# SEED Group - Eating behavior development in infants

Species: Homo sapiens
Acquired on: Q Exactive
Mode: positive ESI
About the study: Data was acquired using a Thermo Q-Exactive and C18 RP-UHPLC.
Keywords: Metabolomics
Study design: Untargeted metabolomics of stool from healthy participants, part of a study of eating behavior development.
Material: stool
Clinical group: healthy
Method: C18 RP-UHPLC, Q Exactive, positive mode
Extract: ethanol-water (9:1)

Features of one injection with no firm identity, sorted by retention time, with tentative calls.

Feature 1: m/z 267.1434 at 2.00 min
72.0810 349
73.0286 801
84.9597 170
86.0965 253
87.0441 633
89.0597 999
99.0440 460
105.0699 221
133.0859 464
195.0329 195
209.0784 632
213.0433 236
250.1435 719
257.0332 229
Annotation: Low-mass fragments fit 89.0597 C4H9O2+, 87.0441 C4H7O2+, 86.0965 C5H12N+, 73.0286 C3H5O2+, 72.0810 C4H10N+. No formula scored well. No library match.

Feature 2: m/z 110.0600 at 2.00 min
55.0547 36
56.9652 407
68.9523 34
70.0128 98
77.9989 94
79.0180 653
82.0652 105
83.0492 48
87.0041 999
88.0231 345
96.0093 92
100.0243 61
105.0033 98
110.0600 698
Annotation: Composition C6H8NO+; not identified further. Possibly formed in the source. Some main peaks are unassigned, so the spectrum may be mixed.

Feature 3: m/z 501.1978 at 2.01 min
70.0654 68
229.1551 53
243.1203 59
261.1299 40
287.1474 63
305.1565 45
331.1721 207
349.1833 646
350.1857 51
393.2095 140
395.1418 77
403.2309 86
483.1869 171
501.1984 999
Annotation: Mass differences fit H2O to 483.1869. Low-mass fragments fit 70.0654 C4H8N+. Candidate ion formulas, none certain: C19H34N4NaO8S+ (100% of fragment height). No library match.

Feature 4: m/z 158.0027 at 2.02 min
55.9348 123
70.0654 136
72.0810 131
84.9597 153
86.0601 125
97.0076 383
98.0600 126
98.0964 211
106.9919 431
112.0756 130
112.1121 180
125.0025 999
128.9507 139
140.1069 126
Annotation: No formula scored well. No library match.

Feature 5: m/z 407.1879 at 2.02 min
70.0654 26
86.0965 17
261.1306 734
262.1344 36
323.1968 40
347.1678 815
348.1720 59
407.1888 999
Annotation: Ion C16H32NaO10+, likely [M+Na]+ of C16H32O10; structure open. A better scan would help confirm this.
Assigned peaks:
407.1888 C16H32NaO10+ precursor
347.1678 C14H28NaO8+ (C2H4O2 lost)
261.1306 C10H22NaO6+

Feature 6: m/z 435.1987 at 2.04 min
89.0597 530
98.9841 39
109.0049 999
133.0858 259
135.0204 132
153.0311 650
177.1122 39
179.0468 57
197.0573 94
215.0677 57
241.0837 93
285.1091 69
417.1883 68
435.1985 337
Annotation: Candidate ion formulas, none certain: C16H36O11P+ (95% of fragment height); C21H32NaO8+ (95% of fragment height). The first would be C16H35O11P as [M+H]+. Under C16H36O11P+: fragments: 417.1883 C16H34O10P+, 285.1091 C10H22O7P+, 241.0837 C8H18O6P+, 215.0677 C6H16O6P+, 197.0573 C6H14O5P+, 179.0468 C6H12O4P+, 153.0311 C4H10O4P+, 135.0204 C4H8O3P+, 109.0049 C2H6O3P+, 89.0597 C4H9O2+. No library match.

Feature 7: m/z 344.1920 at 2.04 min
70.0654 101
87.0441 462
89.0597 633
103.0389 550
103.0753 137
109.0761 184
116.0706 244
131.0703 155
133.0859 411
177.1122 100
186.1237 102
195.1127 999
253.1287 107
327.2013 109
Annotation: Tentative composition C13H30NO9+. A better scan would help confirm this.
Assigned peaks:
253.1287 C10H21O7+ (C3H9NO2 lost)
177.1122 C8H17O4+
131.0703 C6H11O3+
103.0753 C5H11O2+
103.0389 C4H7O3+
89.0597 C4H9O2+
87.0441 C4H7O2+

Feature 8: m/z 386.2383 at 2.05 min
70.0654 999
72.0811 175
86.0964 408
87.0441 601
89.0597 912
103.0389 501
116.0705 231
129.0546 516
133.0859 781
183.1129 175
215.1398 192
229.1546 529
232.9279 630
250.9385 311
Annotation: Composition C16H36NO9+; not identified further. A better scan would help confirm this.
Assigned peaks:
129.0546 C6H9O3+
103.0389 C4H7O3+
89.0597 C4H9O2+
87.0441 C4H7O2+
